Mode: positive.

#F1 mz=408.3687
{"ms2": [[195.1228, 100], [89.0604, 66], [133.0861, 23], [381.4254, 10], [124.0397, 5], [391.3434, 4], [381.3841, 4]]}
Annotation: [M+NH4]+ of C22H46O5; a weak lead is 2-[2-[2-(2-tetradecoxyethoxy)ethoxy]ethoxy]ethanol, CCCCCCCCCCCCCCOCCOCCOCCOCCO or something close to it. Likely class: Organooxygen compounds. Observed at 6.0 min.
Chance of each structure for C22H46O5 [M+NH4]+: 0.62 2-[2-[2-(2-tetradecoxyethoxy)ethoxy]ethoxy]ethanol, CCCCCCCCCCCCCCOCCOCCOCCOCCO | 0.38 something else
Peaks: 391.3434 C22H47O5+ | 195.1228 C8H19O5+

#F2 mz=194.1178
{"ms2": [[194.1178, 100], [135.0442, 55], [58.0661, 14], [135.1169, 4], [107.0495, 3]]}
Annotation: Likely formula C11H16NO2 ([M]+, ion C11H16NO2+). Observed at 6.0 min.
Chance of each structure for C11H16NO2 [M]+: 0.56 (4-carboxyphenyl)methyl-trimethylazanium, C[N+](C)(C)Cc1ccc(C(=O)O)cc1 | 0.06 (3-carboxyphenyl)methyl-trimethylazanium, C[N+](C)(C)Cc1cccc(C(=O)O)c1 | 0.38 something else
Peaks: 194.1178 precursor | 135.1169 C10H15+ | 135.0442 C8H7O2+ | 107.0495 C7H7O+ | 58.0661 C3H8N+

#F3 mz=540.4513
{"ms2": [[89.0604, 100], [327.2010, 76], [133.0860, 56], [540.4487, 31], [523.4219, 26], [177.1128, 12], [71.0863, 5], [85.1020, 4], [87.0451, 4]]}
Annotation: [M+NH4]+ of C28H58O8; a weak lead is CCCCCCCCCCCCCCOCCOCCOCCOCCOCCOCCOCCO or something close to it. Likely class: Organooxygen compounds. Observed at 6.0 min.
Chance of each structure for C28H58O8 [M+NH4]+: 0.61 CCCCCCCCCCCCCCOCCOCCOCCOCCOCCOCCOCCO | 0.39 something else
Peaks: 540.4487 precursor | 523.4219 C28H59O8+ | 327.2010 C14H31O8+ | 87.0451 C4H7O2+ | 85.1020 C6H13+ | 71.0863 C5H11+

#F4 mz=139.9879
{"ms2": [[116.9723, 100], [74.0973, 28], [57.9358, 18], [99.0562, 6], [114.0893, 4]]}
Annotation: Likely inorganic or metal-containing ion. A better scan would help confirm this. Observed at 6.0 min.

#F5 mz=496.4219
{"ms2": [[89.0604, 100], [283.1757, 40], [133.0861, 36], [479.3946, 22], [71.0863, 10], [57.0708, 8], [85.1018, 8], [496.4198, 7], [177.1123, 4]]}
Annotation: [M+NH4]+ of C26H54O7; a weak lead is 3,6,9,12,15,18-Hexaoxadotriacontan-1-ol, CCCCCCCCCCCCCCOCCOCCOCCOCCOCCOCCO or something close to it. Likely class: Organooxygen compounds. Observed at 6.0 min.
Chance of each structure for C26H54O7 [M+NH4]+: 0.58 3,6,9,12,15,18-Hexaoxadotriacontan-1-ol, CCCCCCCCCCCCCCOCCOCCOCCOCCOCCOCCO | 0.42 something else
Peaks: 496.4198 precursor | 479.3946 C26H55O7+ | 283.1757 C12H27O7+ | 85.1018 C6H13+ | 71.0863 C5H11+ | 57.0708 C4H9+

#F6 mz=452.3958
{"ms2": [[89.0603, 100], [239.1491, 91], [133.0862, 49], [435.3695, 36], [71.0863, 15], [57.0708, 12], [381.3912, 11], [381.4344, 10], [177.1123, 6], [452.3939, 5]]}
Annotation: Likely CCCCCCCCCCCCCCOCCOCCOCCOCCOCCO or a close isomer (C24H50O6, [M+NH4]+). Likely class: Organooxygen compounds. Observed at 6.0 min.
Chance of each structure for C24H50O6 [M+NH4]+: 0.74 CCCCCCCCCCCCCCOCCOCCOCCOCCOCCO | 0.26 something else
Peaks: 452.3939 precursor | 435.3695 C24H51O6+ | 239.1491 C10H23O6+ | 71.0863 C5H11+ | 57.0708 C4H9+

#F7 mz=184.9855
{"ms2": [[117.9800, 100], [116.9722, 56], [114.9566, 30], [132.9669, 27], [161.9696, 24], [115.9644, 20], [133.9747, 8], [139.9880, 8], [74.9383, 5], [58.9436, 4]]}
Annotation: Likely inorganic or metal-containing ion. Observed at 6.1 min.

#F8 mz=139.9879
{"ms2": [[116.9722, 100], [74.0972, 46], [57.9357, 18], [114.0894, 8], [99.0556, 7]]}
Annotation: Likely inorganic or metal-containing ion. A better scan would help confirm this. Observed at 6.1 min.

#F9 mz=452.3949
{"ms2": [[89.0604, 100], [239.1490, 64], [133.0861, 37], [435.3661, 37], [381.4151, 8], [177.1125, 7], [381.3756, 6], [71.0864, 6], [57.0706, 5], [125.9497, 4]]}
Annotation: Likely CCCCCCCCCCCCCCOCCOCCOCCOCCOCCO or a close isomer (C24H50O6, [M+NH4]+). Likely class: Organooxygen compounds. Observed at 6.1 min.
Chance of each structure for C24H50O6 [M+NH4]+: 0.73 CCCCCCCCCCCCCCOCCOCCOCCOCCOCCO | 0.27 something else
Peaks: 239.1490 C10H23O6+ | 71.0864 C5H11+ | 57.0706 C4H9+

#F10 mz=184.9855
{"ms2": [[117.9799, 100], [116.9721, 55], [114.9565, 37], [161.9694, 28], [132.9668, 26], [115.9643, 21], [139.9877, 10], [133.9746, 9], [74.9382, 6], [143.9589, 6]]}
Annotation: Likely inorganic or metal-containing ion. Observed at 6.1 min.

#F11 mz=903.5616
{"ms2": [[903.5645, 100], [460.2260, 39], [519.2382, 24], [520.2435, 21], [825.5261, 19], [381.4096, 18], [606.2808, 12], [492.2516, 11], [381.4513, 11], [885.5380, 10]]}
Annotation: Ion formula probably C55H75N4O7+. Likely class: Tetrapyrroles and derivatives. A better scan would help confirm this. Observed at 6.1 min.
Peaks: 903.5645 precursor | 825.5261 C54H69N2O5+ | 520.2435 C29H34N3O6+ | 381.4096 C26H53O+

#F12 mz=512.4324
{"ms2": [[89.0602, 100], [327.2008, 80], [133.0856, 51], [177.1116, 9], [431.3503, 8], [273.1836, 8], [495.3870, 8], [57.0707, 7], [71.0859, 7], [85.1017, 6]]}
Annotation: Small ions: 89.0602 C4H9O2+, 85.1017 C6H13+, 71.0859 C5H11+, 57.0707 C4H9+. No confident formula. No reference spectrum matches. Observed at 6.1 min.

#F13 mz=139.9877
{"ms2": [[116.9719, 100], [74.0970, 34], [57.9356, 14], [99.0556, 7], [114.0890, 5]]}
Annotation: Likely inorganic or metal-containing ion. A better scan would help confirm this. Observed at 6.1 min.

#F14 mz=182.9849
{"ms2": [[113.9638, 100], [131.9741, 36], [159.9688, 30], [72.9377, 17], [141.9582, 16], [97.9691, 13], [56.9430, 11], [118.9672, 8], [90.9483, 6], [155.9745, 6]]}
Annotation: Likely inorganic or metal-containing ion. Observed at 6.1 min.

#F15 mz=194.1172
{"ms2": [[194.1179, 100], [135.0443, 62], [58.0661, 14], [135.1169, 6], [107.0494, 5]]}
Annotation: Likely formula C11H16NO2 ([M]+, ion C11H16NO2+). Observed at 6.1 min.
Chance of each structure for C11H16NO2 [M]+: 0.56 (4-carboxyphenyl)methyl-trimethylazanium, C[N+](C)(C)Cc1ccc(C(=O)O)cc1 | 0.06 (3-carboxyphenyl)methyl-trimethylazanium, C[N+](C)(C)Cc1cccc(C(=O)O)c1 | 0.38 something else
Peaks: 194.1179 precursor | 135.1169 C10H15+ | 135.0443 C8H7O2+ | 107.0494 C7H7O+ | 58.0661 C3H8N+

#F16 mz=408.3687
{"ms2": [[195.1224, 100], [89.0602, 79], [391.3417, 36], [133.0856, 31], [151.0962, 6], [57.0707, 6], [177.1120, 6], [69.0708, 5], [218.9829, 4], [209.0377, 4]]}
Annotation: Likely formula C22H46O5 ([M+NH4]+, ion C22H50NO5+). Likely class: Organooxygen compounds. Observed at 6.1 min.
Chance of each structure for C22H46O5 [M+NH4]+: 0.26 2-[2-[2-(2-tetradecoxyethoxy)ethoxy]ethoxy]ethanol, CCCCCCCCCCCCCCOCCOCCOCCOCCO | 0.03 CCCCCCCCCCCCC(C)OCCOCCOCCOCCO (in silico) | 0.71 something else
Peaks: 391.3417 C22H47O5+ | 195.1224 C8H19O5+ | 151.0962 C6H15O4+ | 69.0708 C5H9+ | 57.0707 C4H9+

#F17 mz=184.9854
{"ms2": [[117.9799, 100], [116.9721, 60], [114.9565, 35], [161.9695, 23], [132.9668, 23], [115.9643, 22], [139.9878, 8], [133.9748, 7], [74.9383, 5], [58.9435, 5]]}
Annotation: Likely inorganic or metal-containing ion. Observed at 6.2 min.

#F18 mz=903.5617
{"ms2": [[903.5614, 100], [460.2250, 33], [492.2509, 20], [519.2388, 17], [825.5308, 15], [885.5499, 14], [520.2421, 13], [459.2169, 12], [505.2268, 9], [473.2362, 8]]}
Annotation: Likely formula C55H74N4O7 ([M+H]+, ion C55H75N4O7+). Likely class: Tetrapyrroles and derivatives. Observed at 6.2 min.
Chance of each structure for C55H74N4O7 [M+H]+: 0.18 C=Cc1c(C)c2cc3nc(c4c5nc(cc6[nH]c(cc1[nH]2)c(C)c6CC)C(C)=C5C(=O)OC4(O)C(=O)OC)C(CCC(=O)OCC=C(C)CCCC(C)CCCC(C)CCCC(C)C)C3C | 0.03 C=Cc1c(C)c2cc3nc(c4c5nc(cc6[nH]c(cc1[nH]2)c(C)c6CC)C(C)=C5C1(O)OOC41C(=O)OC)C(CCC(=O)OCC=C(C)CCCC(C)CCCC(C)CCCC(C)C)C3C | 0.79 something else
Peaks: 903.5614 precursor | 885.5499 C55H73N4O6+ | 825.5308 C53H69N4O4+ | 520.2421 C29H34N3O6+ | 505.2268 C31H29N4O3+ | 492.2509 C28H34N3O5+ | 473.2362 C31H29N4O+ | 460.2250 C27H30N3O4+

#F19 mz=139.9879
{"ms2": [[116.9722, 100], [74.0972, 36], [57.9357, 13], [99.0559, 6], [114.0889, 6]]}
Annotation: Likely inorganic or metal-containing ion. A better scan would help confirm this. Observed at 6.2 min.

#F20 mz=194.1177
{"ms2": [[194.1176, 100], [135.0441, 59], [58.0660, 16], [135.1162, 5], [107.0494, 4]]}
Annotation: Likely formula C11H16NO2 ([M]+, ion C11H16NO2+). Observed at 6.2 min.
Chance of each structure for C11H16NO2 [M]+: 0.56 (4-carboxyphenyl)methyl-trimethylazanium, C[N+](C)(C)Cc1ccc(C(=O)O)cc1 | 0.06 (3-carboxyphenyl)methyl-trimethylazanium, C[N+](C)(C)Cc1cccc(C(=O)O)c1 | 0.38 something else
Peaks: 194.1176 precursor | 135.1162 C10H15+ | 135.0441 C8H7O2+ | 107.0494 C7H7O+ | 58.0660 C3H8N+

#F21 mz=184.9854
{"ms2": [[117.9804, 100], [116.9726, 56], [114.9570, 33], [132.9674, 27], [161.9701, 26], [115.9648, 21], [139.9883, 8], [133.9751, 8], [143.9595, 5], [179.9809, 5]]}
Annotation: Likely inorganic or metal-containing ion. Observed at 6.2 min.

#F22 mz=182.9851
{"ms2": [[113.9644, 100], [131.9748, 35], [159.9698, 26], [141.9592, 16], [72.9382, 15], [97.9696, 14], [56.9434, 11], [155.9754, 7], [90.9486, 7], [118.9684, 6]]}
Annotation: Likely inorganic or metal-containing ion. Observed at 6.2 min.

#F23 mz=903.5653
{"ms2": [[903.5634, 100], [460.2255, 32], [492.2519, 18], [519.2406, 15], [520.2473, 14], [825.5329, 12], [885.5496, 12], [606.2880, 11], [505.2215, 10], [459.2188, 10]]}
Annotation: Likely formula C55H74N4O7 ([M+H]+, ion C55H75N4O7+). Likely class: Tetrapyrroles and derivatives. Observed at 6.2 min.
Chance of each structure for C55H74N4O7 [M+H]+: 0.18 C=Cc1c(C)c2cc3nc(c4c5nc(cc6[nH]c(cc1[nH]2)c(C)c6CC)C(C)=C5C(=O)OC4(O)C(=O)OC)C(CCC(=O)OCC=C(C)CCCC(C)CCCC(C)CCCC(C)C)C3C | 0.03 C=Cc1c(C)c2cc3nc(c4c5nc(cc6[nH]c(cc1[nH]2)c(C)c6CC)C(C)=C5C1(O)OOC41C(=O)OC)C(CCC(=O)OCC=C(C)CCCC(C)CCCC(C)CCCC(C)C)C3C | 0.79 something else
Peaks: 903.5634 precursor | 885.5496 C55H73N4O6+ | 825.5329 C53H69N4O4+ | 606.2880 C38H40NO6+

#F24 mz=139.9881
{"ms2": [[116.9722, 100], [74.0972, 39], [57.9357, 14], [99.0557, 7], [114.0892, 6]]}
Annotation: Likely inorganic or metal-containing ion. A better scan would help confirm this. Observed at 6.2 min.

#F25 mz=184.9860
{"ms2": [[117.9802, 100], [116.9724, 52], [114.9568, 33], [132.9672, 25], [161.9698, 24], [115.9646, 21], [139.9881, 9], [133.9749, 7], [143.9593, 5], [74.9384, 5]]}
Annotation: Likely inorganic or metal-containing ion. Observed at 6.2 min.

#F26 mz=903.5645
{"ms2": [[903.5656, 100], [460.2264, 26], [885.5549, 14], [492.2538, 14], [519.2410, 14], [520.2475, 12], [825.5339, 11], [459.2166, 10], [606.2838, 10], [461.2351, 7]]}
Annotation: Likely formula C55H74N4O7 ([M+H]+, ion C55H75N4O7+). Likely class: Tetrapyrroles and derivatives. Observed at 6.2 min.
Chance of each structure for C55H74N4O7 [M+H]+: 0.18 C=Cc1c(C)c2cc3nc(c4c5nc(cc6[nH]c(cc1[nH]2)c(C)c6CC)C(C)=C5C(=O)OC4(O)C(=O)OC)C(CCC(=O)OCC=C(C)CCCC(C)CCCC(C)CCCC(C)C)C3C | 0.03 C=Cc1c(C)c2cc3nc(c4c5nc(cc6[nH]c(cc1[nH]2)c(C)c6CC)C(C)=C5C1(O)OOC41C(=O)OC)C(CCC(=O)OCC=C(C)CCCC(C)CCCC(C)CCCC(C)C)C3C | 0.79 something else
Peaks: 903.5656 precursor | 885.5549 C55H73N4O6+ | 825.5339 C53H69N4O4+ | 606.2838 C38H40NO6+ | 492.2538 C33H34NO3+

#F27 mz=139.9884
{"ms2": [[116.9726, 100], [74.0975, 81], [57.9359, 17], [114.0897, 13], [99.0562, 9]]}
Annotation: Likely inorganic or metal-containing ion. A better scan would help confirm this. Observed at 6.2 min.

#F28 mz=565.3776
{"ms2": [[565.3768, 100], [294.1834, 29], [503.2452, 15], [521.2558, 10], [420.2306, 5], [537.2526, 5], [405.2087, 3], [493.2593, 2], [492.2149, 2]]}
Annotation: Ion formula probably C36H50N2NaO2+. Likely class: Benzene and substituted derivatives. Another ion of the same compound would help confirm this. Observed at 6.3 min.
Peaks: 565.3768 precursor | 420.2306 C28H31NNaO+ | 294.1834 C18H25NNaO+

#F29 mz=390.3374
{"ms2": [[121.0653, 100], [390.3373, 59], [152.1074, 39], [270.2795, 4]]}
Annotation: [M+H]+ of C25H43NO2; a weak lead is N-[2-(4-hydroxyphenyl)ethyl]-N-methylhexadecanamide, CCCCCCCCCCCCCCCC(=O)N(C)CCc1ccc(O)cc1 or something close to it. Likely class: Phenols. Observed at 6.3 min.
Chance of each structure for C25H43NO2 [M+H]+: 0.42 N-[2-(4-hydroxyphenyl)ethyl]-N-methylhexadecanamide, CCCCCCCCCCCCCCCC(=O)N(C)CCc1ccc(O)cc1 | 0.58 something else
Peaks: 390.3373 precursor | 270.2795 C17H36NO+ | 152.1074 C9H14NO+ | 121.0653 C8H9O+

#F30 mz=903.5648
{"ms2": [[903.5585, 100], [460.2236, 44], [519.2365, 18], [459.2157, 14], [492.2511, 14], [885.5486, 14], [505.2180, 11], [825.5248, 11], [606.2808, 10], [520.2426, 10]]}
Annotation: Likely formula C55H74N4O7 ([M+H]+, ion C55H75N4O7+). Likely class: Tetrapyrroles and derivatives. Observed at 6.3 min.
Chance of each structure for C55H74N4O7 [M+H]+: 0.18 C=Cc1c(C)c2cc3nc(c4c5nc(cc6[nH]c(cc1[nH]2)c(C)c6CC)C(C)=C5C(=O)OC4(O)C(=O)OC)C(CCC(=O)OCC=C(C)CCCC(C)CCCC(C)CCCC(C)C)C3C | 0.03 C=Cc1c(C)c2cc3nc(c4c5nc(cc6[nH]c(cc1[nH]2)c(C)c6CC)C(C)=C5C1(O)OOC41C(=O)OC)C(CCC(=O)OCC=C(C)CCCC(C)CCCC(C)CCCC(C)C)C3C | 0.79 something else
Peaks: 903.5585 precursor | 825.5248 C54H69N2O5+ | 520.2426 C29H34N3O6+ | 519.2365 C31H35O7+ | 492.2511 C28H34N3O5+ | 460.2236 C27H30N3O4+

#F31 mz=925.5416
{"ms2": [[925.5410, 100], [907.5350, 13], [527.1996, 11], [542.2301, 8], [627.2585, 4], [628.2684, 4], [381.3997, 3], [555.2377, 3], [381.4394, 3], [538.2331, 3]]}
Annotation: Likely formula C55H74N4O7 ([M+Na]+, ion C55H74N4NaO7+). Likely class: Tetrapyrroles and derivatives. Another ion of the same compound would help confirm this. Observed at 6.3 min.
Peaks: 925.5410 precursor | 907.5350 C55H72N4NaO6+ | 627.2585 C36H36N4NaO5+ | 527.1996 C34H27N2O4+

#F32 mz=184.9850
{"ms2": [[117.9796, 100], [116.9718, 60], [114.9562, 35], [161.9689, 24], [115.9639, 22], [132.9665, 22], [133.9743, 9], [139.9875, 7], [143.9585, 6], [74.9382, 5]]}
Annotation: Likely inorganic or metal-containing ion. Observed at 6.3 min.

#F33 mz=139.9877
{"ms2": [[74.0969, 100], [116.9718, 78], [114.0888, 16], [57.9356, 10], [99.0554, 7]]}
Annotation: Likely inorganic or metal-containing ion. A better scan would help confirm this. Observed at 6.3 min.

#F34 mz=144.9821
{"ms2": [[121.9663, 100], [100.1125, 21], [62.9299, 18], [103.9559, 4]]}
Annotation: Ion formula probably C5H2N2NaS+. This spectrum alone may not be enough to confirm it. Some main peaks are unassigned, so the spectrum may be mixed. Observed at 6.3 min.

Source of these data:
Sample origin: Limonia acidissima
Acquired on: Q Exactive
Preparation in this study: Leaves extracted with 100% ethyl acetate, C18 solid phase extraction, reverse phase C18 LC-MS on Q Exactive, positive electrospray ionization.
Run details: material: leaves; extract: ethyl acetate (100%); method: Q Exactive, reverse phase C18, ESI positive
Dataset: sdiv ecometabolomics toydataset
Keywords: ecometabolomics
